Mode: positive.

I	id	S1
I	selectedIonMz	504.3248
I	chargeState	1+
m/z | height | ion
319.1098 | 7 | C17H20O4P+
375.1731 | 100 | C21H28O4P+
431.2362 | 66 | C25H36O4P+ loss of C4H11N
487.2990 | 20 | C29H44O4P+ loss of NH3
END
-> Best ion formula, uncertain: C29H47NO4P+. (p = 0.59). Observed at 5.6 min.
Candidates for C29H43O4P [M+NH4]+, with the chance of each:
CC(C)(C)c1cc2c(c(C(C)(C)C)c1)OP(=O)(O)Oc1c(cc(C(C)(C)C)cc1C(C)(C)C)C2: 0.47
something else: 0.53

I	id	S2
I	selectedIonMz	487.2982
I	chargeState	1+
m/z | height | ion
319.1107 | 19 | C17H20O4P+
375.1733 | 100 | C21H28O4P+
431.2365 | 15 | C25H36O4P+ loss of C4H8
END
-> [M+H]+ of C29H43O4P; best candidate, uncertain: CC(C)(C)c1cc2c(c(C(C)(C)C)c1)OP(=O)(O)Oc1c(cc(C(C)(C)C)cc1C(C)(C)C)C2. Likely class: Organic phosphoric acids and derivatives. (p = 0.54). Observed at 6.0 min.
Candidates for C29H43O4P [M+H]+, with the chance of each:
CC(C)(C)c1cc2c(c(C(C)(C)C)c1)OP(=O)(O)Oc1c(cc(C(C)(C)C)cc1C(C)(C)C)C2: 0.54
CC(C)(C)c1ccc2c(C(C)(C)C)c1Cc1c(C(C)(C)C)ccc(c1C(C)(C)C)OP(=O)(O)O2: 0.04
COP1(=O)Oc2c(cc(C(C)(C)C)cc2C(C)(C)C)-c2cc(C(C)(C)C)cc(C(C)(C)C)c2O1: 0.04
CC(C)(C)c1cc2c(c(C(C)(C)C)c1)Cc1c(cc(C(C)(C)C)cc1C(C)(C)C)OP(=O)(O)O2: 0.04
something else: 0.34

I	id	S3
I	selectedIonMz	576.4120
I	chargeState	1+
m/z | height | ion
121.0653 | 25 | C8H9O+
131.0709 | 6 | C6H11O3+
133.0865 | 100 | C6H13O3+
147.0811 | 14 | C10H11O+
149.0966 | 4 | C10H13O+
163.1125 | 3 | 
165.0917 | 41 | C10H13O2+
167.1073 | 4 | C10H15O2+
175.0972 | 3 | 
177.1129 | 28 | C8H17O4+
191.1075 | 7 | C12H15O2+
193.1231 | 2 | 
209.1182 | 18 | C12H17O3+
211.1339 | 3 | 
221.1394 | 5 | C10H21O5+
233.1910 | 48 | C16H25O+
234.1942 | 2 | 
235.1340 | 3 | 
259.2066 | 7 | C18H27O+
275.2381 | 2 | 
277.2173 | 98 | C18H29O2+
278.2206 | 5 | 
303.2333 | 3 | 
315.1813 | 3 | 
321.2438 | 11 | 
359.2078 | 3 | 
403.2345 | 3 | 
447.2611 | 14 | C22H39O9+
559.3865 | 8 | C30H55O9+ loss of NH3
END
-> [M+NH4]+ of C30H54O9; best candidate, uncertain: Anapoe-X-114, CC(C)(C)CC(C)(C)c1ccc(OCCOCCOCCOCCOCCOCCOCCOCCO)cc1. (p = 0.61). Observed at 5.8 min.
Candidates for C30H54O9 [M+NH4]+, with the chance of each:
Anapoe-X-114, CC(C)(C)CC(C)(C)c1ccc(OCCOCCOCCOCCOCCOCCOCCOCCO)cc1: 0.61
something else: 0.39

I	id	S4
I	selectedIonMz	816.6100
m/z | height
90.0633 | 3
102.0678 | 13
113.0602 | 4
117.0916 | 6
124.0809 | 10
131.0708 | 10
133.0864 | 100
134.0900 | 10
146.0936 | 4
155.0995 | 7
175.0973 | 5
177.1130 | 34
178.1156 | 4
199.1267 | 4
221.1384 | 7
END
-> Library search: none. No formula scored well. Fragments with one fitting formula: 133.0864 C6H13O3+, 131.0708 C6H11O3+, 117.0916 C6H13O2+. Possible markers: 133.0864 (polyethylene glycol unit). Observed at 5.7 min.

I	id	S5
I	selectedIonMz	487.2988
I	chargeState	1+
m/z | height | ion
319.1106 | 18 | C17H20O4P+
375.1732 | 100 | C21H28O4P+
431.2363 | 13 | C25H36O4P+ loss of C4H8
END
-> [M+H]+ of C29H43O4P; best candidate, uncertain: CC(C)(C)c1cc2c(c(C(C)(C)C)c1)OP(=O)(O)Oc1c(cc(C(C)(C)C)cc1C(C)(C)C)C2. (p = 0.54). Observed at 6.2 min.
Candidates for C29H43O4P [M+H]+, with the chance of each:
CC(C)(C)c1cc2c(c(C(C)(C)C)c1)OP(=O)(O)Oc1c(cc(C(C)(C)C)cc1C(C)(C)C)C2: 0.54
CC(C)(C)c1ccc2c(C(C)(C)C)c1Cc1c(C(C)(C)C)ccc(c1C(C)(C)C)OP(=O)(O)O2: 0.04
COP1(=O)Oc2c(cc(C(C)(C)C)cc2C(C)(C)C)-c2cc(C(C)(C)C)cc(C(C)(C)C)c2O1: 0.04
CC(C)(C)c1cc2c(c(C(C)(C)C)c1)Cc1c(cc(C(C)(C)C)cc1C(C)(C)C)OP(=O)(O)O2: 0.04
something else: 0.34

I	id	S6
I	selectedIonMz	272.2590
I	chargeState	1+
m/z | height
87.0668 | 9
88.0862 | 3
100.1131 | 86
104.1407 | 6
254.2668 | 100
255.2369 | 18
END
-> The ion is C16H34NO2+. Observed at 5.6 min.

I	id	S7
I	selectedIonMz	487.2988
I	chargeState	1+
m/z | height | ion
319.1107 | 19 | C17H20O4P+
375.1733 | 100 | C21H28O4P+
431.2365 | 15 | C25H36O4P+ loss of C4H8
END
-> [M+H]+ of C29H43O4P; best candidate, uncertain: CC(C)(C)c1cc2c(c(C(C)(C)C)c1)OP(=O)(O)Oc1c(cc(C(C)(C)C)cc1C(C)(C)C)C2. (p = 0.54). Observed at 5.8 min.
Candidates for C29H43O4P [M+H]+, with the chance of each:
CC(C)(C)c1cc2c(c(C(C)(C)C)c1)OP(=O)(O)Oc1c(cc(C(C)(C)C)cc1C(C)(C)C)C2: 0.54
CC(C)(C)c1ccc2c(C(C)(C)C)c1Cc1c(C(C)(C)C)ccc(c1C(C)(C)C)OP(=O)(O)O2: 0.04
COP1(=O)Oc2c(cc(C(C)(C)C)cc2C(C)(C)C)-c2cc(C(C)(C)C)cc(C(C)(C)C)c2O1: 0.04
CC(C)(C)c1cc2c(c(C(C)(C)C)c1)Cc1c(cc(C(C)(C)C)cc1C(C)(C)C)OP(=O)(O)O2: 0.04
something else: 0.34

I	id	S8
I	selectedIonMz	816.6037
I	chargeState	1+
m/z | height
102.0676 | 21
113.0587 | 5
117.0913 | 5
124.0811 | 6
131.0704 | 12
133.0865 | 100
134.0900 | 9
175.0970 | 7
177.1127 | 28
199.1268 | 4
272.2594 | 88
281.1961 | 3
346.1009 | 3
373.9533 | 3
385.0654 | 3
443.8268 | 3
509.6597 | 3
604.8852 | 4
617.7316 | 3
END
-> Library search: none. No formula scored well. Fragments with one fitting formula: 133.0865 C6H13O3+, 117.0913 C6H13O2+. Possible markers: 133.0865 (polyethylene glycol unit). Observed at 5.6 min.

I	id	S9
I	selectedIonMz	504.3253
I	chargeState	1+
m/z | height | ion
319.1105 | 7 | C17H20O4P+
375.1732 | 100 | C21H28O4P+
431.2363 | 67 | C25H36O4P+ loss of C4H11N
487.2987 | 18 | C29H44O4P+ loss of NH3
END
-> Best ion formula, uncertain: C29H47NO4P+. (p = 0.59). Observed at 5.8 min.
Candidates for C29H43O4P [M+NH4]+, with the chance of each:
CC(C)(C)c1cc2c(c(C(C)(C)C)c1)OP(=O)(O)Oc1c(cc(C(C)(C)C)cc1C(C)(C)C)C2: 0.47
something else: 0.53

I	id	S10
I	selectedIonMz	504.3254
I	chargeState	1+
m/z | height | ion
319.1111 | 6 | C17H20O4P+
375.1732 | 100 | C21H28O4P+
431.2362 | 67 | C25H36O4P+ loss of C4H11N
487.2987 | 21 | C29H44O4P+ loss of NH3
END
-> Best ion formula, uncertain: C29H47NO4P+. (p = 0.59). Observed at 6.2 min.
Candidates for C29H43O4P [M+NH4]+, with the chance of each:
CC(C)(C)c1cc2c(c(C(C)(C)C)c1)OP(=O)(O)Oc1c(cc(C(C)(C)C)cc1C(C)(C)C)C2: 0.47
something else: 0.53

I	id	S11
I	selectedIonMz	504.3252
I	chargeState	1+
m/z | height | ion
319.1105 | 7 | C17H20O4P+
375.1732 | 100 | C21H28O4P+
431.2363 | 63 | C25H36O4P+ loss of C4H11N
487.2988 | 19 | C29H44O4P+ loss of NH3
END
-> Best ion formula, uncertain: C29H47NO4P+. (p = 0.59). Observed at 5.7 min.
Candidates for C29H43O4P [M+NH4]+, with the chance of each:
CC(C)(C)c1cc2c(c(C(C)(C)C)c1)OP(=O)(O)Oc1c(cc(C(C)(C)C)cc1C(C)(C)C)C2: 0.47
something else: 0.53

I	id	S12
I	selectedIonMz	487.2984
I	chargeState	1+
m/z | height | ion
319.1108 | 18 | C17H20O4P+
375.1734 | 100 | C21H28O4P+
431.2367 | 15 | C25H36O4P+ loss of C4H8
END
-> [M+H]+ of C29H43O4P; best candidate, uncertain: CC(C)(C)c1cc2c(c(C(C)(C)C)c1)OP(=O)(O)Oc1c(cc(C(C)(C)C)cc1C(C)(C)C)C2. Likely class: Organic phosphoric acids and derivatives. (p = 0.53). Observed at 5.6 min.
Candidates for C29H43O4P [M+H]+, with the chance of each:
CC(C)(C)c1cc2c(c(C(C)(C)C)c1)OP(=O)(O)Oc1c(cc(C(C)(C)C)cc1C(C)(C)C)C2: 0.53
CC(C)(C)c1ccc2c(C(C)(C)C)c1Cc1c(C(C)(C)C)ccc(c1C(C)(C)C)OP(=O)(O)O2: 0.04
COP1(=O)Oc2c(cc(C(C)(C)C)cc2C(C)(C)C)-c2cc(C(C)(C)C)cc(C(C)(C)C)c2O1: 0.04
CC(C)(C)c1cc2c(c(C(C)(C)C)c1)Cc1c(cc(C(C)(C)C)cc1C(C)(C)C)OP(=O)(O)O2: 0.04
something else: 0.35

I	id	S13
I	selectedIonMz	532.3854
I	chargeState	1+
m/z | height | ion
121.0652 | 34 | C8H9O+
131.0708 | 4 | 
133.0865 | 100 | 
147.0810 | 14 | C10H11O+
149.0965 | 4 | 
163.1124 | 3 | 
165.0916 | 52 | C10H13O2+
167.1072 | 3 | 
177.1129 | 29 | 
191.1075 | 6 | C12H15O2+
209.1181 | 27 | C12H17O3+
211.1336 | 4 | 
221.1392 | 5 | 
233.1909 | 47 | C16H25O+ (*CCOc1ccc(C(C)(C)CC(C)(C)C)cc1)
235.1337 | 3 | 
253.1443 | 2 | 
259.2066 | 6 | C18H27O+
271.1547 | 3 | 
275.2379 | 2 | 
277.2172 | 92 | C18H29O2+ (*CCOCCOc1ccc(C(C)(C)CC(C)(C)C)cc1)
303.2331 | 2 | 
315.1813 | 8 | C16H27O6+
321.2437 | 12 | 
359.2079 | 7 | C18H31O7+
375.1733 | 11 | 
403.2341 | 35 | C20H35O8+ (*c1ccc(OCCOCCOCCOCCOCCOCCOCCO)cc1)
431.2366 | 9 | 
487.2988 | 3 | 
515.3597 | 14 | C28H51O8+ loss of NH3
END
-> Likely CC(C)(C)CC(C)(C)c1ccc(OCCOCCOCCOCCOCCOCCOCCO)cc1 (C28H50O8, [M+NH4]+). (p = 0.73). Observed at 5.9 min.
Candidates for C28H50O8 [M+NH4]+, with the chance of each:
CC(C)(C)CC(C)(C)c1ccc(OCCOCCOCCOCCOCCOCCOCCO)cc1: 0.73
something else: 0.27

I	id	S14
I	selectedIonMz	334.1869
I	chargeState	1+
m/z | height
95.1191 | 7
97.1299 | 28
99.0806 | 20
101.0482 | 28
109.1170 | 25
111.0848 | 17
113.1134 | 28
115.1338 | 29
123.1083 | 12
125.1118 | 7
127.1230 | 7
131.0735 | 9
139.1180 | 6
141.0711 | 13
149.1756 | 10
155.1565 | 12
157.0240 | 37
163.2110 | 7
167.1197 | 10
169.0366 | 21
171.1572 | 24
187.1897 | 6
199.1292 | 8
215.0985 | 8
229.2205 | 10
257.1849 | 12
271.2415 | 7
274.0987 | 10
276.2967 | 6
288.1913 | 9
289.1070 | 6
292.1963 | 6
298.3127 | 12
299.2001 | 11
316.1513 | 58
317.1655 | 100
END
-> The ion is C15H28NO7+. A better scan would help confirm this. Some main peaks are unassigned, so the spectrum may be mixed. Observed at 5.5 min.

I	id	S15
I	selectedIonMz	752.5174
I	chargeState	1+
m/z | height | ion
117.0914 | 3 | 
121.0652 | 20 | C8H9O+
131.0706 | 10 | C6H11O3+
133.0864 | 100 | C6H13O3+
147.0810 | 18 | C10H11O+
149.0966 | 8 | C10H13O+
163.1124 | 4 | 
165.0916 | 23 | C10H13O2+
167.1065 | 3 | 
175.0968 | 6 | C8H15O4+
177.1127 | 25 | C8H17O4+
191.1075 | 6 | C12H15O2+
193.1227 | 4 | 
209.1179 | 7 | C12H17O3+
211.1331 | 3 | 
221.1388 | 3 | 
233.1908 | 62 | C16H25O+
235.1337 | 3 | 
255.1600 | 2 | 
259.2062 | 8 | C18H27O+
275.2377 | 4 | C19H31O+
277.2171 | 90 | C18H29O2+
303.2327 | 3 | 
321.2432 | 5 | C20H33O3+
END
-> [M+NH4]+ of C38H70O13; a weak lead is CC(C)(C)CC(C)(C)c1ccc(OCCOCCOCCOCCOCCOCCOCCOCCOCCOCCOCCOCCO)cc1 or something close to it. (p = 0.51). Observed at 5.6 min.
Candidates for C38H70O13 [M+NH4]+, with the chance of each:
CC(C)(C)CC(C)(C)c1ccc(OCCOCCOCCOCCOCCOCCOCCOCCOCCOCCOCCOCCO)cc1: 0.42
CCCCCCCCc1ccc(OCCOCCOCCOCCOCCOCCOCCOCCOCCOCCOCCOCCO)cc1: 0.17
something else: 0.41

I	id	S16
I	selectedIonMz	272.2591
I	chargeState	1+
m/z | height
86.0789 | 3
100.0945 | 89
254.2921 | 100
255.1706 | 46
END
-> Best ion formula, uncertain: C16H34NO2+. Observed at 5.5 min.

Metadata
Mass spectrometer: LTQ Velos ETD
Run type: pooled QC
Method: LC-MS/MS lipidomics, positive mode
Project: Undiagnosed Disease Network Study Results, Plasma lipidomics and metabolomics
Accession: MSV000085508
